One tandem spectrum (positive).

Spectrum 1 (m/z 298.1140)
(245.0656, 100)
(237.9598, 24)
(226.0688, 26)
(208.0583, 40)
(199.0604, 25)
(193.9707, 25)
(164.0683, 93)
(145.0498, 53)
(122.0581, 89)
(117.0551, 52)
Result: Tentative composition C10H20NO9+. This ion alone may not settle the call. tR 2.0 min.
Fragment ions: 245.0656 = C10H13O7+ (loss of 2 H2O + NH3); 199.0604 = C9H11O5+ (loss of CH9NO4); 145.0498 = C6H9O4+; 117.0551 = C5H9O3+

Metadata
Source: Fusarium fujikuroi
Instrument: Q Exactive
Material: culture extract
Treatment: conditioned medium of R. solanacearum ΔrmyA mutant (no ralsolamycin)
Medium: low-nitrogen ICI medium (6 mM NH4NO3)
Study: Fusarium
Tags: Co-Culture 10% ICI 100% ICI
